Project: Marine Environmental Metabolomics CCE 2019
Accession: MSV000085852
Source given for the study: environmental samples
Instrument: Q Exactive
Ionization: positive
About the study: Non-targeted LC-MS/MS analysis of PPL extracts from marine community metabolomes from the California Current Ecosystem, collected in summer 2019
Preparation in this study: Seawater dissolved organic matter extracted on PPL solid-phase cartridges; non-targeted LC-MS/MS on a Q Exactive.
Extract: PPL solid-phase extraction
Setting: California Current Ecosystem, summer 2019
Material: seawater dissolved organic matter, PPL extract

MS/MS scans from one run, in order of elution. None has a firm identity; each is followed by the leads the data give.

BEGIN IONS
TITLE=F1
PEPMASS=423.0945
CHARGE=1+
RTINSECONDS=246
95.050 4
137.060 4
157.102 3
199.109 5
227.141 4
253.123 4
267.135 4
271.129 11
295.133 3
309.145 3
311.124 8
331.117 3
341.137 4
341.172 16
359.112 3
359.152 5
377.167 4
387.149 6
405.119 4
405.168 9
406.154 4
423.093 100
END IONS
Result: Small ions: 157.102 C12H13+, 95.050 C6H7O+. Formula: undetermined. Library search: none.

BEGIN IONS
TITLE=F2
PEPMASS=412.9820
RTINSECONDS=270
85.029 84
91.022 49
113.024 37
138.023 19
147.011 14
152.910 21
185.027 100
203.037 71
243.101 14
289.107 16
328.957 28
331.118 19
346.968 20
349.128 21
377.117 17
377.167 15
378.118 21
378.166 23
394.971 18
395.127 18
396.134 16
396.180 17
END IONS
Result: Small ions: 113.024 C5H5O3+, 85.029 C4H5O2+. Formula: undetermined. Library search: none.

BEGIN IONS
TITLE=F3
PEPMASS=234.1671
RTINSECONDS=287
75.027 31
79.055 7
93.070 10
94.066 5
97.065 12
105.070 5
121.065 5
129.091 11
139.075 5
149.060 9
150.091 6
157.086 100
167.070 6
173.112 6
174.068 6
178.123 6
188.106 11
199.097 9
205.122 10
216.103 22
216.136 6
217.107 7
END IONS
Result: Formula: undetermined. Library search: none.

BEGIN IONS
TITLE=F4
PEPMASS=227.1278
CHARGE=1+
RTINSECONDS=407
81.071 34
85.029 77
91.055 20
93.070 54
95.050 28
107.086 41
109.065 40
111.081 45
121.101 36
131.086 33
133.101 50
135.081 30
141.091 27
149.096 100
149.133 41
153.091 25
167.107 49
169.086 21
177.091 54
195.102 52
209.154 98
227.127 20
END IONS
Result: Neutral losses: CH4O to 195.102, C2H4O2 to 167.107, C6H10O4 to 81.071. Likely formula C12H18O4 ([M+H]+, ion C12H19O4+). Confidence 0.83.

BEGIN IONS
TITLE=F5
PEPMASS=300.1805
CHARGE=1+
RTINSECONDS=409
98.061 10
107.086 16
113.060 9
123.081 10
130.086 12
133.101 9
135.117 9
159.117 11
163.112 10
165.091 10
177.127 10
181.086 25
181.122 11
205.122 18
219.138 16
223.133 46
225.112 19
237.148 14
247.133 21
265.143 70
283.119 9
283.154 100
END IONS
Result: Neutral losses: NH3 to 283.154, H2O + NH3 to 265.143. Likely formula C15H22O5 ([M+NH4]+, ion C15H26NO5+).

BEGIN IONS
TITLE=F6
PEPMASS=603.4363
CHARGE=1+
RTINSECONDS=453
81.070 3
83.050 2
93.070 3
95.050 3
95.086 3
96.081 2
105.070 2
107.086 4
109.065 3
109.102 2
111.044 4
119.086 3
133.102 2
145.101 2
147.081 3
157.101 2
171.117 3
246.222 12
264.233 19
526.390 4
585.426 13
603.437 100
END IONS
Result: Best ion formula, uncertain: C35H59N2O6+. Confidence 0.88.

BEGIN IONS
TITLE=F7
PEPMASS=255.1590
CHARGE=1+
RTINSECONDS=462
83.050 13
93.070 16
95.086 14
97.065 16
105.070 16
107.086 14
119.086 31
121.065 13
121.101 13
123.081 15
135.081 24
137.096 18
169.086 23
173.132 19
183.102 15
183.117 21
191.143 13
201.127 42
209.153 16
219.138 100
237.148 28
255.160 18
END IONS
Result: Neutral losses: 2 H2O to 219.138, CH2O2 to 209.153, 3 H2O to 201.127, CH2O2 + H2O to 191.143. Likely formula C14H22O4 ([M+H]+, ion C14H23O4+). Confidence 0.78.

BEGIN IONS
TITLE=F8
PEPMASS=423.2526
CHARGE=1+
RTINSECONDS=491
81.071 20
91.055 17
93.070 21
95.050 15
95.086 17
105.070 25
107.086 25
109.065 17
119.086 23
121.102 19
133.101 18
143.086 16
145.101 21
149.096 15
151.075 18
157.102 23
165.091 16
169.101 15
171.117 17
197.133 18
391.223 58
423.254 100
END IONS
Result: The ion is C27H35O4+. Confidence 0.97.

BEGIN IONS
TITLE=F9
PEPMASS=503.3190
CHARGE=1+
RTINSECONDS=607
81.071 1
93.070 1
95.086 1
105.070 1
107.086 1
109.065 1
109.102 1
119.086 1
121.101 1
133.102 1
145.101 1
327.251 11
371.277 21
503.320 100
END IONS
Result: The ion is C24H48NaO9+. Another ion of the same compound would help confirm this.

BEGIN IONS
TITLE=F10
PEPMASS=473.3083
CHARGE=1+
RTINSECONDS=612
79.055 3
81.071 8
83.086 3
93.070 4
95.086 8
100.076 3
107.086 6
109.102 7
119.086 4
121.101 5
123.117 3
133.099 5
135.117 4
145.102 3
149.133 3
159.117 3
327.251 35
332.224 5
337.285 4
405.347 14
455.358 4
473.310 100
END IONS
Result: Neutral losses: C6H10O4 to 327.251. The ion is C23H46NaO8+. Another ion of the same compound would help confirm this.

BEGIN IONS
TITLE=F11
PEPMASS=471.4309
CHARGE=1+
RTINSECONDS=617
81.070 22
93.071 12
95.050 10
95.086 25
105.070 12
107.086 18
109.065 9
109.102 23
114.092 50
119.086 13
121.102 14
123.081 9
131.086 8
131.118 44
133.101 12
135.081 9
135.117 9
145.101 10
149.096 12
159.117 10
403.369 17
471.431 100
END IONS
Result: Neutral losses: C5H8 to 403.369. Best ion formula, uncertain: C31H55N2O+. Confidence 0.90.

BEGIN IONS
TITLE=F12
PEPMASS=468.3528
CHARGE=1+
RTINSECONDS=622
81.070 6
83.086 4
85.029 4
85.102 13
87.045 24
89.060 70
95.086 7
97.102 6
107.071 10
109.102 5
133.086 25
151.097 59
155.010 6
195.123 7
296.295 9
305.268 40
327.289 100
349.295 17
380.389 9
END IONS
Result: Likely formula C23H46O8 ([M+NH4]+, ion C23H50NO8+). Confidence 0.92.

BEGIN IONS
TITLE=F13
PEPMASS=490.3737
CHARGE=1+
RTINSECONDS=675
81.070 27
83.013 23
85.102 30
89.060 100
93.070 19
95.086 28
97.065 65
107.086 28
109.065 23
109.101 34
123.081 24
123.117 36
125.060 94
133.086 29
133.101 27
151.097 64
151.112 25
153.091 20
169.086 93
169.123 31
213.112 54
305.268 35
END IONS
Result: Likely formula C26H48O7 ([M+NH4]+, ion C26H52NO7+). Confidence 0.84.

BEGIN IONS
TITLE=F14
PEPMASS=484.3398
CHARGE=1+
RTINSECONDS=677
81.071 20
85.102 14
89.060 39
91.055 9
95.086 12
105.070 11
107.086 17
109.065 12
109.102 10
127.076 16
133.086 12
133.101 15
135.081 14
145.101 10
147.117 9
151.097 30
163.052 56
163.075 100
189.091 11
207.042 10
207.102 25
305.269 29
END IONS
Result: Small ions: 151.097 C6H15O4+, 107.086 C8H11+, 89.060 C4H9O2+. Formula: undetermined. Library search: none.

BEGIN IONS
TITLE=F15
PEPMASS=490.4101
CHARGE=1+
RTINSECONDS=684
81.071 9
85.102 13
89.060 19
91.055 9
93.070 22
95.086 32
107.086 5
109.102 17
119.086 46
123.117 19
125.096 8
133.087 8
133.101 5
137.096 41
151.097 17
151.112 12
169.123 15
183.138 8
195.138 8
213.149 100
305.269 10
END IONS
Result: Small ions: 137.096 C9H13O+, 119.086 C9H11+, 95.086 C7H11+. Tentative formulas, best first: C27H56NO6+ (score 0.89, explains 97%). Top candidate: [M+NH4]+ of C27H52O6. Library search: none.

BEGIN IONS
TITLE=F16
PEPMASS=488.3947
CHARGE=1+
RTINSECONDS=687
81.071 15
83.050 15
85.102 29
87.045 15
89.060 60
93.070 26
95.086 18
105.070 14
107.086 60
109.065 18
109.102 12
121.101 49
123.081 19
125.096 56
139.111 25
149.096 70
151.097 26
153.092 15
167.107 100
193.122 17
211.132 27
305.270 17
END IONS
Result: Best ion formula, uncertain: C27H54NO6+. Another ion of the same compound would help confirm this. Confidence 0.86.

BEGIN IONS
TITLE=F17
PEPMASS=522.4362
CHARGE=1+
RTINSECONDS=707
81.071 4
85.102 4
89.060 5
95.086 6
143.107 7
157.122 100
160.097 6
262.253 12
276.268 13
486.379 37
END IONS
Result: Small ions: 160.097 C7H14NO3+, 157.122 C9H17O2+, 95.086 C7H11+. Formula: undetermined. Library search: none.

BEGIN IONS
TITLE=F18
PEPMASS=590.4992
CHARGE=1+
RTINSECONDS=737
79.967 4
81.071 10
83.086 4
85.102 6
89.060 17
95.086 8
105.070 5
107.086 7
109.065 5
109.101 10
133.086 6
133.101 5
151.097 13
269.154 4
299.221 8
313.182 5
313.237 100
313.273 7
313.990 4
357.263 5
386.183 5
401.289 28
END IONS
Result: Small ions: 151.097 C6H15O4+, 89.060 C4H9O2+, 81.071 C6H9+. Formula: undetermined. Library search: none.

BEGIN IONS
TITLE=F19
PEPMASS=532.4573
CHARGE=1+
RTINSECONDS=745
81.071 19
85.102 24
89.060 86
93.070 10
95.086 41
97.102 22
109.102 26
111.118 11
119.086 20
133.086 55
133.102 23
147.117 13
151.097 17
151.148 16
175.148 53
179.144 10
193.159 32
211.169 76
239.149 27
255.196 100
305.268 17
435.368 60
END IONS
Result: Best ion formula, uncertain: C30H62NO6+. Confidence 0.59.

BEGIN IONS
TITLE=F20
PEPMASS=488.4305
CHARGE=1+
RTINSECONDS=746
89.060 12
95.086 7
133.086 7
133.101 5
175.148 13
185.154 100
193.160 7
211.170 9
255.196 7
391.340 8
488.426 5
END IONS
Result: Small ions: 95.086 C7H11+, 89.060 C4H9O2+. Tentative formulas, best first: C28H58NO5+ (score 0.86, explains 74%). Top candidate: [M+NH4]+ of C28H54O5. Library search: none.

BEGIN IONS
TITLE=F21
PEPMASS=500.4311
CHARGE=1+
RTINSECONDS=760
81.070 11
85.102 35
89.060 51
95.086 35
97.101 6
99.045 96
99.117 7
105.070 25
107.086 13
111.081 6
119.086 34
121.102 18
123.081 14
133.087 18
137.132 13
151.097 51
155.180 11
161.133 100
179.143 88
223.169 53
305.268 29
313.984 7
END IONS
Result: Best ion formula, uncertain: C29H58NO5+. Another ion of the same compound would help confirm this. Confidence 0.63.

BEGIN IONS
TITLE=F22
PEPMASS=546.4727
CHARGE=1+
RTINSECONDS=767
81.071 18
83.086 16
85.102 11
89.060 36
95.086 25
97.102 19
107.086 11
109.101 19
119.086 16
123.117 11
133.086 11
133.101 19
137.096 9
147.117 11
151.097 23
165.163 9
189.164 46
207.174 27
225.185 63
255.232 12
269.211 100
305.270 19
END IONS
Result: Small ions: 97.102 C7H13+, 95.086 C7H11+, 89.060 C4H9O2+. Formula: undetermined. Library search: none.
